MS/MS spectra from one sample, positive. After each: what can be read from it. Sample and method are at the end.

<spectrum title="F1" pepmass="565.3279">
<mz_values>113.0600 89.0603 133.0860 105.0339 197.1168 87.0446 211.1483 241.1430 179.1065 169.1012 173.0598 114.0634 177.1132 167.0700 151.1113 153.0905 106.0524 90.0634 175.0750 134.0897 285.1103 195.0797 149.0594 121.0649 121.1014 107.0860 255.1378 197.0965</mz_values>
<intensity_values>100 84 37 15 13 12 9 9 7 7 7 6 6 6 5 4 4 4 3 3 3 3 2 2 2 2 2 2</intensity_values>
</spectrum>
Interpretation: Fragments with one fitting formula: 113.0600 C6H9O2+, 89.0603 C4H9O2+, 87.0446 C4H7O2+. Commonly read as 89.0603 (polyethylene glycol unit), though other structures fit. Retention time: 14.6 min.

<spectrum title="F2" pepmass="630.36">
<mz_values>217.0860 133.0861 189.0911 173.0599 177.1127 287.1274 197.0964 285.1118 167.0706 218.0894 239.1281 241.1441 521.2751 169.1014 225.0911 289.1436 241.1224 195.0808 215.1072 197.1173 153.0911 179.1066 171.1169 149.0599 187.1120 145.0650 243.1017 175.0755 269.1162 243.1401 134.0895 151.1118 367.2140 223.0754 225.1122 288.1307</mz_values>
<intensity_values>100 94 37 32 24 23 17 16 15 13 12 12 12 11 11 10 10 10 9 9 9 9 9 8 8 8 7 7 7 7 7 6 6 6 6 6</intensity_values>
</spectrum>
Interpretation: Fragments with one fitting formula: 171.1169 C13H15+, 169.1014 C13H13+. Retention time: 14.7 min.

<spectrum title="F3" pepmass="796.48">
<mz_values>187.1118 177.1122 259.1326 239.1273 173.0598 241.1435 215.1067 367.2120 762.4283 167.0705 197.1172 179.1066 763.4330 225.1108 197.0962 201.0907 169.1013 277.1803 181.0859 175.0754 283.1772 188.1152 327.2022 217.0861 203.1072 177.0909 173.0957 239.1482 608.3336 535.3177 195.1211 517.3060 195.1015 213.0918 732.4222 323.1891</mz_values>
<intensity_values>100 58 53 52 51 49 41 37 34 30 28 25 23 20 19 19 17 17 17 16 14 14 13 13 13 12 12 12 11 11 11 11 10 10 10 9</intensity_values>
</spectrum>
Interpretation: Fragments with one fitting formula: 169.1013 C13H13+. Retention time: 14.7 min.

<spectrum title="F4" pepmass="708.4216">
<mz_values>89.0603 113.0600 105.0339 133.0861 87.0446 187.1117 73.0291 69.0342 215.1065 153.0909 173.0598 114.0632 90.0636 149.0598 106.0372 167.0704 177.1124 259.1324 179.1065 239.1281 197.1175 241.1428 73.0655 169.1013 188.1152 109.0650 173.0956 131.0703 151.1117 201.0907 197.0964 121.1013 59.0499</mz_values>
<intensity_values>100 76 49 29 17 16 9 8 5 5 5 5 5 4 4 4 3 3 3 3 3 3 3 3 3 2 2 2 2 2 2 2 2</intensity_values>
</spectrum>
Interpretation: Fragments with one fitting formula: 113.0600 C6H9O2+, 89.0603 C4H9O2+, 87.0446 C4H7O2+, 73.0291 C3H5O2+, 69.0342 C4H5O+. Commonly read as 89.0603 (polyethylene glycol unit), though other structures fit. Retention time: 14.7 min.

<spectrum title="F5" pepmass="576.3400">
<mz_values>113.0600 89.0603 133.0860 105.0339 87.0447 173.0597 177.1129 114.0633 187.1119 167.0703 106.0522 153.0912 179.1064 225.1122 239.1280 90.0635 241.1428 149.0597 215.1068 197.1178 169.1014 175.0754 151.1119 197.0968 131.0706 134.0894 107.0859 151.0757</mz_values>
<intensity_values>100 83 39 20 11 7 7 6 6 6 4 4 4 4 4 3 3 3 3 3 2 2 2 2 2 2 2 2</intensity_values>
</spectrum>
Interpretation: Fragments with one fitting formula: 113.0600 C6H9O2+, 89.0603 C4H9O2+, 87.0447 C4H7O2+. Commonly read as 89.0603 (polyethylene glycol unit), though other structures fit. Retention time: 14.7 min.

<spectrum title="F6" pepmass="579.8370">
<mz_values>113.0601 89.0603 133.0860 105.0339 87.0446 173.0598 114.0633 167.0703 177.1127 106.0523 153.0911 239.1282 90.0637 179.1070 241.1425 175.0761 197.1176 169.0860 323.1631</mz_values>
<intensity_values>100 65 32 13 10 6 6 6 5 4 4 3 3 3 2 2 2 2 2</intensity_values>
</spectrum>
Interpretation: Fragments with one fitting formula: 113.0601 C6H9O2+, 89.0603 C4H9O2+, 87.0446 C4H7O2+. Commonly read as 89.0603 (polyethylene glycol unit), though other structures fit. Retention time: 14.7 min.

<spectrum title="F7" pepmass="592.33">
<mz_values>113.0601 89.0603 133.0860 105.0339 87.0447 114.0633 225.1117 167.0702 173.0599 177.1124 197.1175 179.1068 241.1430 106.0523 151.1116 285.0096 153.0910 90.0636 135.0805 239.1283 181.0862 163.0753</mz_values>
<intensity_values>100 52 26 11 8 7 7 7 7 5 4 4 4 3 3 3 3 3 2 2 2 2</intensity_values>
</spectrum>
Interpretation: Fragments with one fitting formula: 113.0601 C6H9O2+, 89.0603 C4H9O2+, 87.0447 C4H7O2+. Commonly read as 89.0603 (polyethylene glycol unit), though other structures fit. Retention time: 14.7 min.

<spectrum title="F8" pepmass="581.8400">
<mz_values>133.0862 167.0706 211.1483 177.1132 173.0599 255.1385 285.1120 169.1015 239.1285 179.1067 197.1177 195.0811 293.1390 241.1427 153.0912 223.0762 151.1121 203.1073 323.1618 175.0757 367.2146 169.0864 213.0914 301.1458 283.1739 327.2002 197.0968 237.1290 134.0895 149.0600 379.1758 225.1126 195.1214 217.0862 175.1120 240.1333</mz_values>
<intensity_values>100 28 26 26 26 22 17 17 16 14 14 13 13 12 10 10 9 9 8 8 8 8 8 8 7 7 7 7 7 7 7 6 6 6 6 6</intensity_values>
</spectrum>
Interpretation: Fragments with one fitting formula: 169.1015 C13H13+. Retention time: 14.7 min.

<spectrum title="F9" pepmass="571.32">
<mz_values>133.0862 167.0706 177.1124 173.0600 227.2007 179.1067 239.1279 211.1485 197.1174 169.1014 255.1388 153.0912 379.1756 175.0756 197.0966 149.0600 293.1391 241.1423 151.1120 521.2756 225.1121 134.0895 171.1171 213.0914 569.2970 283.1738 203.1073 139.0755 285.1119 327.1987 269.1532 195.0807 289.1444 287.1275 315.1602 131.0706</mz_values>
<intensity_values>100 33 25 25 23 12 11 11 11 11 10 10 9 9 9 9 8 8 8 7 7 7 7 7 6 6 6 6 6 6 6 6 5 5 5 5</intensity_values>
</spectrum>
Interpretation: Fragments with one fitting formula: 171.1171 C13H15+, 169.1014 C13H13+, 131.0706 C6H11O3+. Retention time: 14.8 min.

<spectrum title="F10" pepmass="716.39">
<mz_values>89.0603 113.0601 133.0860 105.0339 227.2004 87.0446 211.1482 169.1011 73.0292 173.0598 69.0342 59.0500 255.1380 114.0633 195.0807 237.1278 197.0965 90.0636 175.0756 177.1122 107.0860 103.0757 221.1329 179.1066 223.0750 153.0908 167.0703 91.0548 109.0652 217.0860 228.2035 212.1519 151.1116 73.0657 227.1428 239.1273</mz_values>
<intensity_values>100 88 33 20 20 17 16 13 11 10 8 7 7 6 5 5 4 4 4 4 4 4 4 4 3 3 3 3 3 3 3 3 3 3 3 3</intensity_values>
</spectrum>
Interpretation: Fragments with one fitting formula: 113.0601 C6H9O2+, 89.0603 C4H9O2+, 87.0446 C4H7O2+, 73.0292 C3H5O2+, 69.0342 C4H5O+, 59.0500 C3H7O+. Commonly read as 89.0603 (polyethylene glycol unit), though other structures fit. Retention time: 14.8 min.

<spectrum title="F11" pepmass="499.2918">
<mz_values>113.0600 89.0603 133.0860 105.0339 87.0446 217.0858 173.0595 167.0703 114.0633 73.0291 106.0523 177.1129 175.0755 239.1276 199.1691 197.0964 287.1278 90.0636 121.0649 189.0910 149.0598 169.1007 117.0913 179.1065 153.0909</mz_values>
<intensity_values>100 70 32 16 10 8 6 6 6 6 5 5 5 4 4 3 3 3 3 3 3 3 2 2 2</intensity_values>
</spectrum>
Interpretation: Fragments with one fitting formula: 113.0600 C6H9O2+, 89.0603 C4H9O2+, 87.0446 C4H7O2+, 73.0291 C3H5O2+. Commonly read as 89.0603 (polyethylene glycol unit), though other structures fit. Retention time: 14.8 min.

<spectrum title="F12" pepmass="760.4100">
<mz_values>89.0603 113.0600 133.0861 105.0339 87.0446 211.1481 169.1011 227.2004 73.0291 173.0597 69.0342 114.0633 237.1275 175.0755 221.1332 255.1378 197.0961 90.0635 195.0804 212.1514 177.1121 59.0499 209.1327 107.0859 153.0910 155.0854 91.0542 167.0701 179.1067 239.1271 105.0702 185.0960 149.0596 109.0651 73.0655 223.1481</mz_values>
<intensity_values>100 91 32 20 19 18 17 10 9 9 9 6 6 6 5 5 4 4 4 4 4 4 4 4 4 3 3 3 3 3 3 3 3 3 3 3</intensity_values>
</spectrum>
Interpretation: Fragments with one fitting formula: 113.0600 C6H9O2+, 89.0603 C4H9O2+, 87.0446 C4H7O2+, 73.0291 C3H5O2+, 69.0342 C4H5O+. Commonly read as 89.0603 (polyethylene glycol unit), though other structures fit. Retention time: 14.8 min.

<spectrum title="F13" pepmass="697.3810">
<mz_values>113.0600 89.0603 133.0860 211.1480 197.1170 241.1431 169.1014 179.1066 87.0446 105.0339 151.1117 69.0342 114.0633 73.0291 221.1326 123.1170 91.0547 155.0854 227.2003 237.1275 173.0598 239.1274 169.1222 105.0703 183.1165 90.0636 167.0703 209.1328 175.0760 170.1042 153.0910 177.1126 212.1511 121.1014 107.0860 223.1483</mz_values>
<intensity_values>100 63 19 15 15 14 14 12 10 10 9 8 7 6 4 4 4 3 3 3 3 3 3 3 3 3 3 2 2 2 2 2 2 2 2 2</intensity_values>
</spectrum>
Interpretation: Fragments with one fitting formula: 169.1014 C13H13+, 113.0600 C6H9O2+, 89.0603 C4H9O2+, 87.0446 C4H7O2+, 73.0291 C3H5O2+, 69.0342 C4H5O+. Commonly read as 89.0603 (polyethylene glycol unit), though other structures fit. Retention time: 14.8 min.

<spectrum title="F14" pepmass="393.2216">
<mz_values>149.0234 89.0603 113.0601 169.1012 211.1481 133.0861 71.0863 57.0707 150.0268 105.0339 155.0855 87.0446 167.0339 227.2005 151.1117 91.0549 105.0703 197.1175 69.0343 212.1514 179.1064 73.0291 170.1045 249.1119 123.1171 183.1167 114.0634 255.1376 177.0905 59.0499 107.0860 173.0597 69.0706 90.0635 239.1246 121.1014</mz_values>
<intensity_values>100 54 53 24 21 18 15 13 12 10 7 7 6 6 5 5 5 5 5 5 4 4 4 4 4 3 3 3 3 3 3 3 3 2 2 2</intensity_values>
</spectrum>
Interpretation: Fragments with one fitting formula: 155.0855 C12H11+, 113.0601 C6H9O2+, 91.0549 C7H7+, 89.0603 C4H9O2+, 87.0446 C4H7O2+, 71.0863 C5H11+, 57.0707 C4H9+. Commonly read as 89.0603 (polyethylene glycol unit), though other structures fit. Retention time: 14.8 min.

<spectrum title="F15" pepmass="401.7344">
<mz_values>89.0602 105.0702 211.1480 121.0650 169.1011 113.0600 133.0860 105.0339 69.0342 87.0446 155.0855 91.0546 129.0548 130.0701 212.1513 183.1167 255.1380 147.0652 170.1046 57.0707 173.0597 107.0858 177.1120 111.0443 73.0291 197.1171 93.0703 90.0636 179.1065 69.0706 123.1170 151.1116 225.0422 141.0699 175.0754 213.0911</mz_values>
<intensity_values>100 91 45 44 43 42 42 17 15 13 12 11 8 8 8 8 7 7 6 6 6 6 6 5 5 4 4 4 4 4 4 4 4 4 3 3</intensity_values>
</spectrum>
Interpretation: Fragments with one fitting formula: 113.0600 C6H9O2+, 111.0443 C6H7O2+, 107.0858 C8H11+, 105.0702 C8H9+, 91.0546 C7H7+, 89.0602 C4H9O2+, 87.0446 C4H7O2+, 73.0291 C3H5O2+, 69.0342 C4H5O+, 57.0707 C4H9+. Commonly read as 89.0602 (polyethylene glycol unit), though other structures fit. Retention time: 14.8 min.

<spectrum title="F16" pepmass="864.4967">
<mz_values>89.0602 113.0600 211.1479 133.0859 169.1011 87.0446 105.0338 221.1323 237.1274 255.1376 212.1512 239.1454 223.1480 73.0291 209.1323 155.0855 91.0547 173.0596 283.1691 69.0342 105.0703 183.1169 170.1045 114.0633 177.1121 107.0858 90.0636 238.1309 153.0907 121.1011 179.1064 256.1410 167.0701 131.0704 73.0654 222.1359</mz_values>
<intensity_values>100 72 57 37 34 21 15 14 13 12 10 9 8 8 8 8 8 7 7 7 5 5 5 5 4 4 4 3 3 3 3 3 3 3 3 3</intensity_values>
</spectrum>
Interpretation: Fragments with one fitting formula: 113.0600 C6H9O2+, 91.0547 C7H7+, 89.0602 C4H9O2+, 87.0446 C4H7O2+, 73.0291 C3H5O2+, 69.0342 C4H5O+. Commonly read as 89.0602 (polyethylene glycol unit), though other structures fit. Retention time: 14.9 min.

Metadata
Organism or sample type: Theonella swinhoei
Acquired on: Q Exactive
Study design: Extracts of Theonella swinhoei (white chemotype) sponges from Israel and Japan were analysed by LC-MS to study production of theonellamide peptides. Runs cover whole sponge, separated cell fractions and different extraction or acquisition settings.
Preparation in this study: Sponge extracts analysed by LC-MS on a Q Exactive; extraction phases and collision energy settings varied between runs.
Title: Theonella swinhoei (white chemotype)
